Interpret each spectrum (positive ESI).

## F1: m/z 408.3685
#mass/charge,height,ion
81.0188,86,CH5O4+
85.1014,170,C6H13+
89.0598,999,
107.0704,67,C4H11O3+
133.0860,418,
151.0967,64,C6H15O4+
177.1124,86,
195.1230,321,C8H19O5+
250.1782,82,
391.3422,279,C22H47O5+ (loss of NH3)
Result: Tentatively 2-[2-[2-(2-tetradecoxyethoxy)ethoxy]ethoxy]ethanol, CCCCCCCCCCCCCCOCCOCCOCCOCCO or a related isomer (C22H46O5, [M+NH4]+). Class: Organooxygen compounds. Confidence 0.67. Elutes at 11.4 min.
Possible structures for C22H46O5 [M+NH4]+ (probability): 2-[2-[2-(2-tetradecoxyethoxy)ethoxy]ethoxy]ethanol, CCCCCCCCCCCCCCOCCOCCOCCOCCO (67%); none of these (33%)

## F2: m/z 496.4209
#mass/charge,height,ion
85.1014,154,C6H13+
89.0598,999,
91.0575,69,
97.1014,49,C7H13+
111.1169,47,C8H15+
130.0869,51,
133.0861,499,
167.0559,45,C5H11O6+
177.1115,121,
237.0798,83,
238.0795,44,
239.0770,76,
239.1484,42,C10H23O6+
283.1739,123,
285.2787,81,
361.0271,179,
431.0890,68,
479.3988,150,
Result: Tentatively 3,6,9,12,15,18-Hexaoxadotriacontan-1-ol, CCCCCCCCCCCCCCOCCOCCOCCOCCOCCOCCO or a related isomer (C26H54O7, [M+NH4]+). Class: Organooxygen compounds. Confidence 0.56. Elutes at 11.4 min.
Possible structures for C26H54O7 [M+NH4]+ (probability): 3,6,9,12,15,18-Hexaoxadotriacontan-1-ol, CCCCCCCCCCCCCCOCCOCCOCCOCCOCCOCCO (56%); none of these (44%)

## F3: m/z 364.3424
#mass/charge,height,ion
85.1014,174,C6H13+
89.0598,999,
107.0703,74,C4H11O3+
133.0860,272,
151.0966,698,C6H15O4+
347.3161,186,C20H43O4+ (loss of NH3)
Result: Tentatively 2-[2-(2-tetradecoxyethoxy)ethoxy]ethanol, CCCCCCCCCCCCCCOCCOCCOCCO or a related isomer (C20H42O4, [M+NH4]+). Class: Organooxygen compounds. Confidence 0.61. Elutes at 11.4 min.
Possible structures for C20H42O4 [M+NH4]+ (probability): 2-[2-(2-tetradecoxyethoxy)ethoxy]ethanol, CCCCCCCCCCCCCCOCCOCCOCCO (61%); none of these (39%)

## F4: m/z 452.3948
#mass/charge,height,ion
83.0858,47,C6H11+
85.1015,194,C6H13+
89.0599,999,
97.0648,82,C6H9O+
99.0442,86,C5H7O2+
107.0706,59,C4H11O3+
123.0804,79,C8H11O+
130.0865,52,
133.0861,560,
151.0966,63,C6H15O4+
166.1987,49,
177.1128,109,
195.1238,59,C8H19O5+
239.1491,183,C10H23O6+
244.0539,41,
285.2796,59,
326.9002,56,
384.8280,47,
435.3678,185,C24H51O6+ (loss of NH3)
Result: [M+NH4]+ of C24H50O6; probably CCCCCCCCCCCCCCOCCOCCOCCOCCOCCO or a near isomer. Class: Organooxygen compounds. Confidence 0.72. Elutes at 11.4 min.
Possible structures for C24H50O6 [M+NH4]+ (probability): CCCCCCCCCCCCCCOCCOCCOCCOCCOCCO (72%); none of these (28%)

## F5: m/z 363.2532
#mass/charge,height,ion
85.0764,128,
99.1170,42,C7H15+
149.0236,999,C8H5O3+
279.0945,81,
Result: Ion C22H35O4+, likely [M+H]+ of C22H34O4; structure open. Class: Benzene and substituted derivatives. Confidence 0.79. Elutes at 11.5 min.
Possible structures for C22H34O4 [M+H]+ (probability): Diisoheptyl phthalate, CC(C)CCCCOC(=O)c1ccccc1C(=O)OCCCCC(C)C (12%); Diheptyl phthalate, CCCCCCCOC(=O)c1ccccc1C(=O)OCCCCCCC (9%); bis(2,4-dimethylpentan-3-yl) benzene-1,2-dicarboxylate, CC(C)C(OC(=O)c1ccccc1C(=O)OC(C(C)C)C(C)C)C(C)C (7%); bis(2-ethylpentyl) benzene-1,2-dicarboxylate, CCCC(CC)COC(=O)c1ccccc1C(=O)OCC(CC)CCC (3%); none of these (69%)

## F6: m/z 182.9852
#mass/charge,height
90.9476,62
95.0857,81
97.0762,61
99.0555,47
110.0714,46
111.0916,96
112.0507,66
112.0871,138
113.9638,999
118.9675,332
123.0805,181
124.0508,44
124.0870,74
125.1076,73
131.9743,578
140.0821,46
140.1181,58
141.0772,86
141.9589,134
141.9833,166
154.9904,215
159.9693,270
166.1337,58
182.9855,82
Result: Probably not a sample metabolite as such: iron adduct ion, FeC5H7N2O2+. A better scan would help confirm this. Confidence 0.89. Elutes at 11.5 min.

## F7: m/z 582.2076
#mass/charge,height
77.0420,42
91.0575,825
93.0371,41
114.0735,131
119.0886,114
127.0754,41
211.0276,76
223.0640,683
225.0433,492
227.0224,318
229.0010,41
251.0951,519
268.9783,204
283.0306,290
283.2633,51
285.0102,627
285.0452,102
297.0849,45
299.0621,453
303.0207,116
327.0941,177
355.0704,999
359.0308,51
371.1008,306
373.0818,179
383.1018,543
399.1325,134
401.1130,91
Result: Likely siloxane background ion. Confidence 0.95. Elutes at 11.5 min.

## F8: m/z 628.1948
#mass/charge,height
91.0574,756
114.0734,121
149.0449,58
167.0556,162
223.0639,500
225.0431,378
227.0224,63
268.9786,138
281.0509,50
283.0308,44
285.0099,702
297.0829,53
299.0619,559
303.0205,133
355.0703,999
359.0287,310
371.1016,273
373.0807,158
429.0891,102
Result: Likely siloxane background ion. Confidence 0.95. Elutes at 11.5 min.

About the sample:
Source given for the study: environmental samples
Instrument: Q Exactive
Study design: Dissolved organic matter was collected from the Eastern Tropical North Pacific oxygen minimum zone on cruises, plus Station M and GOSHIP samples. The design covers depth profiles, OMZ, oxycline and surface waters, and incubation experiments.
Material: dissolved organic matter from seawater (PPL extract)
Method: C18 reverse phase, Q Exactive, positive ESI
Extract: solid phase extraction (PPL), methanol
Project: Lab ETNP 2017 and 2018
Tags: DOM, marine metabolomes
